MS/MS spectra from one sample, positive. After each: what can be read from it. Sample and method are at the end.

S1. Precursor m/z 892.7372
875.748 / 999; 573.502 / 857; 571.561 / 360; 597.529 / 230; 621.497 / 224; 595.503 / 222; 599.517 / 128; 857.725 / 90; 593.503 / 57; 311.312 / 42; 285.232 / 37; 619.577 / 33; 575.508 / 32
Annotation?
Best ion formula, uncertain: C57H98NO6+. RT 1561 s.

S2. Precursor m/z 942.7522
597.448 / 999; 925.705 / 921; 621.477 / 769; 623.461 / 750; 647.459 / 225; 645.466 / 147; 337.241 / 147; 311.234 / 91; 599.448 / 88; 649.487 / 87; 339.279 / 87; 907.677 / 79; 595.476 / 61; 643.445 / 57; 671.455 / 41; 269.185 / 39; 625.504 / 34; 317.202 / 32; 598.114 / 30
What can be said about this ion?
The ion is C61H100NO6+. This scan alone may not settle the call. RT 1561 s.

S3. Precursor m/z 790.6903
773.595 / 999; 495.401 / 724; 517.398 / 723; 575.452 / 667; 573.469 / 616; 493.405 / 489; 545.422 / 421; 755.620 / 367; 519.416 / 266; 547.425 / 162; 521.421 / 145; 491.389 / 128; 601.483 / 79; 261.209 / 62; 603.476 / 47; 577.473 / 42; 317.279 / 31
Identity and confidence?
Best ion formula, uncertain: C49H92NO6+. Some main peaks are unassigned, so the spectrum may be mixed. RT 1563 s.

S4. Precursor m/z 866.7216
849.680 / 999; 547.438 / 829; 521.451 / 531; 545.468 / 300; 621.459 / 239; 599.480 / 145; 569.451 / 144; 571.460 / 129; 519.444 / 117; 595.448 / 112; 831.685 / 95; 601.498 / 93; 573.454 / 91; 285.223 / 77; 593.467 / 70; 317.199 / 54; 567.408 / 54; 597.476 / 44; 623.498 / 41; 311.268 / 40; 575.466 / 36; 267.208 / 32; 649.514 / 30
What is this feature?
The ion is C55H96NO6+. RT 1564 s.

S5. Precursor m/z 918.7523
317.209 / 999; 318.212 / 489; 902.730 / 350; 599.497 / 244; 95.085 / 241 = C7H11+; 636.463 / 211 = C40H62NO5+; 597.495 / 205; 337.275 / 196 = C24H35N+•; 638.476 / 181 = C40H64NO5+; 121.101 / 174 = C9H13+; 109.101 / 167 = C8H13+; 621.494 / 162 = C37H67NO6+•; 133.101 / 158 = C10H13+; 319.227 / 134 = C20H31O3+; 135.117 / 123 = C10H15+; 93.069 / 122 = C7H9+; 131.086 / 121 = C10H11+; 123.117 / 111 = C9H15+; 501.897 / 108; 175.151 / 103; 137.093 / 93; 314.659 / 90; 341.327 / 83; 235.224 / 82; 119.083 / 81; 205.918 / 81; 128.825 / 79; 514.654 / 76
Which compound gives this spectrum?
The ion is C59H100NO6+. Likely class: Glycerolipids. RT 1565 s.

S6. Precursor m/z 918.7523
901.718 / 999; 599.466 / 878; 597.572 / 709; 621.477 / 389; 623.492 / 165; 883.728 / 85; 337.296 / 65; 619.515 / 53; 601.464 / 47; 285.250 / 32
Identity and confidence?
Best ion formula, uncertain: C59H100NO6+. RT 1566 s.

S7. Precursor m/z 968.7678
623.506 / 999 = C44H65NO+•; 647.524 / 904 = C40H71O6+; 951.747 / 527 = C63H99O6+ (loss of NH3); 337.276 / 181 = C24H35N+•; 671.484 / 140; 649.500 / 82; 621.574 / 80; 625.511 / 47; 933.725 / 43; 269.233 / 35
Best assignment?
Best ion formula, uncertain: C63H102NO6+. This scan alone may not settle the call. RT 1568 s.

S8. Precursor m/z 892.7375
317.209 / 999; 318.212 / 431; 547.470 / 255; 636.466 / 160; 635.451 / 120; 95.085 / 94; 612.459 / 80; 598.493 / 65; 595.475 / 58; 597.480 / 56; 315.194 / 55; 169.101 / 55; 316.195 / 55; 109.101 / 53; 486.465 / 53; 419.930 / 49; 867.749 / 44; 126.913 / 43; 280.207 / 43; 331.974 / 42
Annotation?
Best ion formula, uncertain: C57H98NO6+. This scan alone may not settle the call. RT 1570 s.

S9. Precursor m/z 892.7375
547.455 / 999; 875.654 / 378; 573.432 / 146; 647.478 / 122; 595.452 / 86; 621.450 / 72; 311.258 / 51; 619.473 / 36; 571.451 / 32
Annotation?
Best ion formula, uncertain: C57H98NO6+. RT 1571 s.

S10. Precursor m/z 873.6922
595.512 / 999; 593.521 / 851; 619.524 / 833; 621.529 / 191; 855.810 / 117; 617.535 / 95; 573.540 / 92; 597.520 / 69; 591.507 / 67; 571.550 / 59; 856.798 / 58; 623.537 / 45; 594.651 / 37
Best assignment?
The ion is C55H94NaO6+. This scan alone may not settle the call. RT 1575 s.

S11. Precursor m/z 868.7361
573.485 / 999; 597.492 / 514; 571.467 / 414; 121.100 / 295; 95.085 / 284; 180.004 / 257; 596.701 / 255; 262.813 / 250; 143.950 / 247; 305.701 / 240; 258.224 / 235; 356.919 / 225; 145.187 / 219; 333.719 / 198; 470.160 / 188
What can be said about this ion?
Best ion formula, uncertain: C55H98NO6+. RT 1578 s.

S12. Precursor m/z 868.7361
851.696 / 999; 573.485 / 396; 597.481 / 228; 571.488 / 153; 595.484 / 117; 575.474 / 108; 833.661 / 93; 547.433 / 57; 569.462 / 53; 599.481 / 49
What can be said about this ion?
The ion is C55H98NO6+. RT 1579 s.

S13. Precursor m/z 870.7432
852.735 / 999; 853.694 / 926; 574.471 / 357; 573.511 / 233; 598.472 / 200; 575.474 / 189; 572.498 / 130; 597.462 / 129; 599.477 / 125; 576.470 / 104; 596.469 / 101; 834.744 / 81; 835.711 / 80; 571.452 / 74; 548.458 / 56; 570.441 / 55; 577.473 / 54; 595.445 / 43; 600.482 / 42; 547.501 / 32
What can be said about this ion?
The ion is C55H98NO6+. What was isolated is the M+2 isotope of that ion. RT 1579 s.

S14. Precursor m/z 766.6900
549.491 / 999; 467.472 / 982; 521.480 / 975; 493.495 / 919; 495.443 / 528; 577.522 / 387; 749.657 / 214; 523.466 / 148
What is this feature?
The ion is C47H92NO6+. RT 1585 s.

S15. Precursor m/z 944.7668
599.518 / 999 = C43H67O+; 927.802 / 823; 623.553 / 810 = C46H71+; 625.502 / 459; 649.542 / 165 = C40H73O6+; 647.542 / 147 = C44H71O3+; 645.520 / 136; 339.305 / 132 = C25H39+; 337.282 / 84; 601.527 / 76; 909.877 / 71; 597.583 / 68 = C38H77O4+; 621.538 / 50 = C46H69+; 311.222 / 36; 269.256 / 34
Best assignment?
Likely formula C61H98O6 ([M+NH4]+, ion C61H102NO6+). Likely class: Glycerolipids. This scan alone may not settle the call. RT 1586 s.

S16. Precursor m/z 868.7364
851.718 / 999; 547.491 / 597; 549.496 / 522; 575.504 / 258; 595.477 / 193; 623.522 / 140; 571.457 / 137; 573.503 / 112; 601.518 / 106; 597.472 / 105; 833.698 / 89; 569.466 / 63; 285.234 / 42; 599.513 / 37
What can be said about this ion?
The ion is C55H98NO6+. This scan alone may not settle the call. RT 1588 s.

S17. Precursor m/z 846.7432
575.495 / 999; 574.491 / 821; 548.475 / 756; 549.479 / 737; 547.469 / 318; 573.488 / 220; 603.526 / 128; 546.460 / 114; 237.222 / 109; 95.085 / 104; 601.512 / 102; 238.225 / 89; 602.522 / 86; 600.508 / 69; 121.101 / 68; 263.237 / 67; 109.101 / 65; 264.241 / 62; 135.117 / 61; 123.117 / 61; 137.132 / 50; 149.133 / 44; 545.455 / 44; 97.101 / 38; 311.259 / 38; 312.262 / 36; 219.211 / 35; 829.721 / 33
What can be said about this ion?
Best ion formula, uncertain: C53H98NO6+. What was isolated is the M+2 isotope of that ion. RT 1591 s.

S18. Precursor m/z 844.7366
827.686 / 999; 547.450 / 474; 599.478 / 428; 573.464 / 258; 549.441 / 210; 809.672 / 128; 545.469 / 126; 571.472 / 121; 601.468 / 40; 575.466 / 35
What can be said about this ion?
The ion is C53H98NO6+. This scan alone may not settle the call. Some main peaks are unassigned, so the spectrum may be mixed. RT 1597 s.

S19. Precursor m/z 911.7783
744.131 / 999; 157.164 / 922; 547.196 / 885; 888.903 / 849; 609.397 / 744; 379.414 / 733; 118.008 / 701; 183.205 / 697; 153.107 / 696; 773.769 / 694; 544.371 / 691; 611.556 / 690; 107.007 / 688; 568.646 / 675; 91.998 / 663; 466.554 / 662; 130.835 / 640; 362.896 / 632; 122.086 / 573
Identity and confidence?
Best ion formula, uncertain: C57H103N2O6+. Another ion of the same compound would help confirm this. RT 1598 s.

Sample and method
Species: Homo sapiens
Study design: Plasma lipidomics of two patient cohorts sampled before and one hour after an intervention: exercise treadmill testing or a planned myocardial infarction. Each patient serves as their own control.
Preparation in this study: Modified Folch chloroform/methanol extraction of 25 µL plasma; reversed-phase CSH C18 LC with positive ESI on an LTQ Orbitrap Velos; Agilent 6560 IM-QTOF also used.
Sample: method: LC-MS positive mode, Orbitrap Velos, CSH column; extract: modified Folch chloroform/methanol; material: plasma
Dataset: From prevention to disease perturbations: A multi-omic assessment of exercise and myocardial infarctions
